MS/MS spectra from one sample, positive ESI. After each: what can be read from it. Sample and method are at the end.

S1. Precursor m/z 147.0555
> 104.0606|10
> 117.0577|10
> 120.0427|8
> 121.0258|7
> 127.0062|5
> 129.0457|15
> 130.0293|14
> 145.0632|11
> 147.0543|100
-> Neutral losses: NH3 to 130.0293, H2O to 129.0457. Composition C8H7N2O+; not identified further. This scan alone may not settle the call. Retention 1.5 min.

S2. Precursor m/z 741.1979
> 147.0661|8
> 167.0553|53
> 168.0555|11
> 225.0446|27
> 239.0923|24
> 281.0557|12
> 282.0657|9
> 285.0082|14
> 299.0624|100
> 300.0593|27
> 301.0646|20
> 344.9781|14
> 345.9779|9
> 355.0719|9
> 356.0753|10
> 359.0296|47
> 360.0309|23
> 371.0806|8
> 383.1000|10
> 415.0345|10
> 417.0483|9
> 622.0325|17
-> Likely siloxane background ion. This scan alone may not settle the call. Retention 1.7 min.

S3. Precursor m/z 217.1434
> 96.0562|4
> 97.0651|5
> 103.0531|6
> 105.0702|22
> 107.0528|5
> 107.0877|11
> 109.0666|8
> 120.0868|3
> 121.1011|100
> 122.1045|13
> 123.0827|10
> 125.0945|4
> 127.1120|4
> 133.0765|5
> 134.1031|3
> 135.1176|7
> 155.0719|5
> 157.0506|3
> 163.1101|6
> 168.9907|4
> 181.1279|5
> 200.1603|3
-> Composition C11H21O4+; not identified further. This scan alone may not settle the call. Retention 2.6 min.

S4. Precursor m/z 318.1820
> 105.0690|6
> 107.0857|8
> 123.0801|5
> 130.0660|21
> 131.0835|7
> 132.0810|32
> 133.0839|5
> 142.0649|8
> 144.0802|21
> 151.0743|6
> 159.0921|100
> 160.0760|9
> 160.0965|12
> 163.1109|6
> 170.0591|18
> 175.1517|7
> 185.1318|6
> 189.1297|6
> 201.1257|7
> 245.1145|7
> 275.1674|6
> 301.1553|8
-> Ion formula probably C17H24N3O3+. Likely class: Carboxylic acids and derivatives. Retention 3.2 min.
Possible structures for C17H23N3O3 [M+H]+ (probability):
- 0.14 CC(C)CC(NC(=O)C(N)Cc1c[nH]c2ccccc12)C(=O)O
- 0.09 tryptophylisoleucine, CCC(C)C(NC(=O)C(N)Cc1c[nH]c2ccccc12)C(=O)O
- 0.03 CC(C)(C)C(NC(=O)C(N)Cc1c[nH]c2ccccc12)C(=O)O
- 0.74 not listed

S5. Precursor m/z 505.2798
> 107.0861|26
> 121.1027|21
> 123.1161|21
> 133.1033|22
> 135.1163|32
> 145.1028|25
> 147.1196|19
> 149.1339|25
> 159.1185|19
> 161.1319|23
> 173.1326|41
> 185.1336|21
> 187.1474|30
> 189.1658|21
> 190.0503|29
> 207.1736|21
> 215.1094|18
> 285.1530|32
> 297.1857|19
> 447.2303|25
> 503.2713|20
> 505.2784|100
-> Ion formula probably C28H41O8+. Retention 4.4 min.

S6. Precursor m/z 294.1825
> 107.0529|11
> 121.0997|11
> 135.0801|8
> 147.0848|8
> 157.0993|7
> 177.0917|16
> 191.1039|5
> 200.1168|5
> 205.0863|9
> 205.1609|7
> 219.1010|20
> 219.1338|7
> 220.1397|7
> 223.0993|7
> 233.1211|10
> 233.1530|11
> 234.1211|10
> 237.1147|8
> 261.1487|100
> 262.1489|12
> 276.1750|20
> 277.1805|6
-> Ranked ion formulas (unconfirmed): C13H29NO4P+, score 0.14. Retention 5.1 min.

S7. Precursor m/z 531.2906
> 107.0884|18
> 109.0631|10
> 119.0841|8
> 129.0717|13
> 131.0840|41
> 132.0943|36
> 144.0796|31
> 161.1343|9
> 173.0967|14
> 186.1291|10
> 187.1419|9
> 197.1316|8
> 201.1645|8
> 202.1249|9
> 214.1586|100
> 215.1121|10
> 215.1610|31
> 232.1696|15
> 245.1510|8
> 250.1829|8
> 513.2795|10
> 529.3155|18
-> Unknown. Retention 5.3 min.

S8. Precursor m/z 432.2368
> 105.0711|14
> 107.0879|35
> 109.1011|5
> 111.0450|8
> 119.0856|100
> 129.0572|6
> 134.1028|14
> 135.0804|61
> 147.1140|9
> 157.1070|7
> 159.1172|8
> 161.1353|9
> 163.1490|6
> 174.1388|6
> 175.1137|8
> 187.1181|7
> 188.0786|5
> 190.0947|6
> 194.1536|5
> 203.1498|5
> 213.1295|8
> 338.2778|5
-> Composition C24H34NO6+; not identified further. This scan alone may not settle the call. Retention 5.4 min.

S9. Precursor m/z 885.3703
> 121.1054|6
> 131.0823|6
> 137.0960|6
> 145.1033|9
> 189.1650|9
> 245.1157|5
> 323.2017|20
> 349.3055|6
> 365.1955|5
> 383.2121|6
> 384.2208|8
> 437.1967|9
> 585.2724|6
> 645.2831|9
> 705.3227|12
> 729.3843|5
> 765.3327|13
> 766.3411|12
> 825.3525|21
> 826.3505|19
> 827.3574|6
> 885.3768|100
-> Neutral losses: C2H4O2 to 825.3525. Small ions: 137.0960 C9H13O+. Retention 5.7 min.

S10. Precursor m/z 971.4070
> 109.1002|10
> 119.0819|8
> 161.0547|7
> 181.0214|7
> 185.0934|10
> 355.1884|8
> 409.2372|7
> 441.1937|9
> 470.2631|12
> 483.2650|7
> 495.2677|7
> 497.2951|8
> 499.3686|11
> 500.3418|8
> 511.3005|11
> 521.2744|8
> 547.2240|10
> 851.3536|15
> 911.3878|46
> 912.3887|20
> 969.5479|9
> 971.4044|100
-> Neutral losses: C2H4O2 to 911.3878. Retention 5.9 min.

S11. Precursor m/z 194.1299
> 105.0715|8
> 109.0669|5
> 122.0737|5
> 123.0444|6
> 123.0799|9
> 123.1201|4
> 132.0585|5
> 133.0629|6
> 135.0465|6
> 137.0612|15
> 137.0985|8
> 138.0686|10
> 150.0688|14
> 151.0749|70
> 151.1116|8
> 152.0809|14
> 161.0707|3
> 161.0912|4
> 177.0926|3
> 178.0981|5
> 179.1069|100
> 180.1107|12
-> Neutral losses: C4H8 to 138.0686. Small ions: 151.1116 C10H15O+, 123.0444 C7H7O2+. Ranked ion formulas (unconfirmed): C8H21NO2P+, score 0.29. Retention 6.3 min.

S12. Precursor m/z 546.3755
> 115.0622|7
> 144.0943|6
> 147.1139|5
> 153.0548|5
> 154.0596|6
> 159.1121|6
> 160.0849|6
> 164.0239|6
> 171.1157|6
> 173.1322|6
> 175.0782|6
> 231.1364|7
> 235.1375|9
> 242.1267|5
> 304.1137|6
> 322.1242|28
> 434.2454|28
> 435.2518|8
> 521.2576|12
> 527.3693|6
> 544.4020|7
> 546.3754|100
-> Small ions: 173.1322 C13H17+, 153.0548 C8H9O3+. Retention 7.7 min.

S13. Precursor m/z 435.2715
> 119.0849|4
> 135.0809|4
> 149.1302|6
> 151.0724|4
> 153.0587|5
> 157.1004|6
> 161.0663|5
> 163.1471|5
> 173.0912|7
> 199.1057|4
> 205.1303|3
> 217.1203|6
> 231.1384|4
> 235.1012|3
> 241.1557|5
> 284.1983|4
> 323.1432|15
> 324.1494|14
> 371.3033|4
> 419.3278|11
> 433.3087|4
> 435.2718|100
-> Ion formula probably C23H40NaO6+. This scan alone may not settle the call. Retention 7.7 min.

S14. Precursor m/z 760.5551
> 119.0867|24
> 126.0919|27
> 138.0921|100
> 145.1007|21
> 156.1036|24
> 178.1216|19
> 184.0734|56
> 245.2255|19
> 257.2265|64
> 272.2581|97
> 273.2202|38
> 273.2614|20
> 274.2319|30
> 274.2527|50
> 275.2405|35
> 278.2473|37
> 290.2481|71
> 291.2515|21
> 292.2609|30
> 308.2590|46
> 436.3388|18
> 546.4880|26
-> Small ions: 145.1007 C11H13+, 126.0919 C7H12NO+. Retention 7.9 min.

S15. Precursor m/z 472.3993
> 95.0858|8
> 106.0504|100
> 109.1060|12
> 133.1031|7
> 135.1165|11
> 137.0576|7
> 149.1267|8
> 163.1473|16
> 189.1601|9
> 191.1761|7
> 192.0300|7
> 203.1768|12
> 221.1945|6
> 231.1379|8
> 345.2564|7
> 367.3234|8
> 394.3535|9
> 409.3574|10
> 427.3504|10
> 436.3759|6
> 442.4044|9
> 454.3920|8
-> Ion formula probably C27H54NO5+. Retention 8.5 min.

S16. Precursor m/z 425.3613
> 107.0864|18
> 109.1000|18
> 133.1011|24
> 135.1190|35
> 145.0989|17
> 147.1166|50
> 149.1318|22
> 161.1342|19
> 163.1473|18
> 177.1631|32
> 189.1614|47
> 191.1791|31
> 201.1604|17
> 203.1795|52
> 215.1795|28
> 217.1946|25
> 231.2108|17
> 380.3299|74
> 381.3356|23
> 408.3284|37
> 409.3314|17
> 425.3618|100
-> Small ions: 163.1473 C12H19+, 149.1318 C11H17+, 147.1166 C11H15+, 133.1011 C10H13+. Ranked ion formulas (unconfirmed): C26H49O4+, score 0.49. Retention 8.6 min.

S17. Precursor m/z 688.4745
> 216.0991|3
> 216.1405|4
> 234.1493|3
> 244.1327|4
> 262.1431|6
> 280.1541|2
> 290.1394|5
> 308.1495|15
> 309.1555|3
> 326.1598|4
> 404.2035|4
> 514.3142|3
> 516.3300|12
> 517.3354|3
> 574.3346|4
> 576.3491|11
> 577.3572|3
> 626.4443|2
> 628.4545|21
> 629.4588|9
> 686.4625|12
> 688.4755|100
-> Neutral losses: C2H4O2 to 628.4545. Ranked ion formulas (unconfirmed): C33H71NO11P+, score 0.16; C38H67NNaO8+, score 0.08. Retention 8.8 min.

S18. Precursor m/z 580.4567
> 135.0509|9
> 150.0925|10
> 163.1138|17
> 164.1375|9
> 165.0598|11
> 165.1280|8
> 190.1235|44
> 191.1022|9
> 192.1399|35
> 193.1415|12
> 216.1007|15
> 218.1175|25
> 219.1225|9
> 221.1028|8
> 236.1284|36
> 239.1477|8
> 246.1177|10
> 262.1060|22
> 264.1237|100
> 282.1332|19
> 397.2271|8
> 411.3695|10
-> Ion formula probably C34H62NO6+. Retention 8.9 min.

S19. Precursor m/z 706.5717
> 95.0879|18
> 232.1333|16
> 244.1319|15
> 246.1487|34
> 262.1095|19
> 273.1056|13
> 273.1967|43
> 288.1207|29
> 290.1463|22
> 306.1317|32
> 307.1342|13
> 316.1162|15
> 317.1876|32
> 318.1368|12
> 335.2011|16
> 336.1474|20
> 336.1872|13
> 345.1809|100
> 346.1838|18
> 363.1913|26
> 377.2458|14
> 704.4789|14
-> C39H81NO7P+; most likely C39H80NO7P as [M+H]+. No structure assigned. Likely class: Glycerophospholipids. This scan alone may not settle the call. Retention 8.9 min.

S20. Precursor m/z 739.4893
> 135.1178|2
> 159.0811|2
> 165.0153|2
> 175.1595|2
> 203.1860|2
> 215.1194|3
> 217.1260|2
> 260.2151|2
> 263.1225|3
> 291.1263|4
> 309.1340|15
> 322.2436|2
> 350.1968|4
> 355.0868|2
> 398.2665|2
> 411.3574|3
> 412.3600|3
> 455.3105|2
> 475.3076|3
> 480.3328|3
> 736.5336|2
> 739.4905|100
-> Unknown. Retention 9.7 min.

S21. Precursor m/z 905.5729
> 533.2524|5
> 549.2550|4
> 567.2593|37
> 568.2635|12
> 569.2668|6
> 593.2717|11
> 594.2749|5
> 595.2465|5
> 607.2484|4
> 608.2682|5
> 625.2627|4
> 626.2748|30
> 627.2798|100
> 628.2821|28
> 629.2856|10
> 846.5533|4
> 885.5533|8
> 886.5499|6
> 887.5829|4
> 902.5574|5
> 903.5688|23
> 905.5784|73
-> Ion formula probably C55H75N4O7+. What was isolated is the M+2 isotope of that ion. Retention 9.7 min.

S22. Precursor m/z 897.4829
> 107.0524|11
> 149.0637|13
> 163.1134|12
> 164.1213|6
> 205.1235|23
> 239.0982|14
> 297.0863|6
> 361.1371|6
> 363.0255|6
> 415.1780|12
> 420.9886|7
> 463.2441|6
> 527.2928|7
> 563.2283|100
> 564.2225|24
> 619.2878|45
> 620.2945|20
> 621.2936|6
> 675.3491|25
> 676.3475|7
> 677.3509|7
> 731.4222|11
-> Assigned ions: 675.3491 C40H51O9+, 619.2878 C36H43O9+, 563.2283 C32H35O9+, 527.2928 C38H39O2+, 463.2441 C36H31+. Ion formula probably C53H69O12+. Retention 9.7 min.
Possible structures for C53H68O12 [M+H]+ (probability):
- 0.14 CC(C)(C)c1cc(CCC(=O)OCC(COC(=O)CCc2ccc(O)cc2)(COC(=O)CCc2ccc(O)cc2)COC(=O)CCc2cc(C(C)(C)C)c(O)c(C(C)(C)C)c2)ccc1O (in silico)
- 0.86 not listed

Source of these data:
Source: Atta texana
Acquired on: maXis
This injection: material: fungus garden; extract: dichloromethane-methanol (2:1); method: C18 reversed phase LC, maXis Q-TOF, ESI positive; setting: fungus garden layer C
Title: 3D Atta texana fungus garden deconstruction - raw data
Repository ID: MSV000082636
